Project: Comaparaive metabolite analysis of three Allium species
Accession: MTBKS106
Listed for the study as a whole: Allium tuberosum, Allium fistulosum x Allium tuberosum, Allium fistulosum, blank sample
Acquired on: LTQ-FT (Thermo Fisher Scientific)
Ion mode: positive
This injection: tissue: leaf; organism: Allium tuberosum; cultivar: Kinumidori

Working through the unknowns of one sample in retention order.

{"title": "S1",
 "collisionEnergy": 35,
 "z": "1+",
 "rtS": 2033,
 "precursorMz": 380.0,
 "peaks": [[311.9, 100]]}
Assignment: Reads as inorganic or metal-containing ion. A better scan would help confirm this.

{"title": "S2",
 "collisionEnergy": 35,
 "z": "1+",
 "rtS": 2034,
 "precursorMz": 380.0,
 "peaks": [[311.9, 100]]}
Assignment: Reads as inorganic or metal-containing ion. A better scan would help confirm this.

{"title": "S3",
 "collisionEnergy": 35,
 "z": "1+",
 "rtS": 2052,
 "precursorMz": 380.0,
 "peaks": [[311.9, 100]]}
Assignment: Reads as inorganic or metal-containing ion. A better scan would help confirm this.

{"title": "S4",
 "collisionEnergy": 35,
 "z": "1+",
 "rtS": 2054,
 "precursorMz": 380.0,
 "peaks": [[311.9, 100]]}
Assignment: Reads as inorganic or metal-containing ion. A better scan would help confirm this.

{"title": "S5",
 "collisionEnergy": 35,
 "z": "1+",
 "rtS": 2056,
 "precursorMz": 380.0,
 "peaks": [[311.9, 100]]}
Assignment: Reads as inorganic or metal-containing ion. A better scan would help confirm this.

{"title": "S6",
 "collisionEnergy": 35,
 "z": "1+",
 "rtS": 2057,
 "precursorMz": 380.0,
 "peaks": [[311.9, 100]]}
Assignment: Reads as inorganic or metal-containing ion. A better scan would help confirm this.

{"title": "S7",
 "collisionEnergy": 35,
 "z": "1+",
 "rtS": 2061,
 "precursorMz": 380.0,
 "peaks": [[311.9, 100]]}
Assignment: Reads as inorganic or metal-containing ion. A better scan would help confirm this.

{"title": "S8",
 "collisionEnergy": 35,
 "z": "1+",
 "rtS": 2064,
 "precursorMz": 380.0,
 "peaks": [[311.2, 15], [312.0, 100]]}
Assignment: Reads as inorganic or metal-containing ion.

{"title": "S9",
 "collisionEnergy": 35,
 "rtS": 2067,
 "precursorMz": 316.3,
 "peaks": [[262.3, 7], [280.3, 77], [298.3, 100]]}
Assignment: Best ion formula, uncertain: C18H38NO3+. A better scan would help confirm this.

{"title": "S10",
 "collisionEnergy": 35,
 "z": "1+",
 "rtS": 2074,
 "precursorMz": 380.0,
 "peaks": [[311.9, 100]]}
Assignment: Reads as inorganic or metal-containing ion. A better scan would help confirm this.

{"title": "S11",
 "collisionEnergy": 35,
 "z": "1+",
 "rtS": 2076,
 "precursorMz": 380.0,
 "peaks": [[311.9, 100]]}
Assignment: Reads as inorganic or metal-containing ion. A better scan would help confirm this.

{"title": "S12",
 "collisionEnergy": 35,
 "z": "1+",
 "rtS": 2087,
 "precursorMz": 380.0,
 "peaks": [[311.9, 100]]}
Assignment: Reads as inorganic or metal-containing ion. A better scan would help confirm this.

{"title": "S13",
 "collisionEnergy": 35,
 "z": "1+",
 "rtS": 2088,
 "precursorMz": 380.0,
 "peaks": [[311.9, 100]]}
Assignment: Reads as inorganic or metal-containing ion. A better scan would help confirm this.

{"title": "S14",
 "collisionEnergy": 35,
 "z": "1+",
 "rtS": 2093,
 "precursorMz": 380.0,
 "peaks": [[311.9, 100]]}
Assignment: Reads as inorganic or metal-containing ion. A better scan would help confirm this.

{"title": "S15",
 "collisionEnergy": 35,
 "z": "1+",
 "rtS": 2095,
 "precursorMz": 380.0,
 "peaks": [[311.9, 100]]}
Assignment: Reads as inorganic or metal-containing ion. A better scan would help confirm this.

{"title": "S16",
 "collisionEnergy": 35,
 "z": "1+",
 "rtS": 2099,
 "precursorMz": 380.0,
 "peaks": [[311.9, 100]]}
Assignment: Reads as inorganic or metal-containing ion. A better scan would help confirm this.
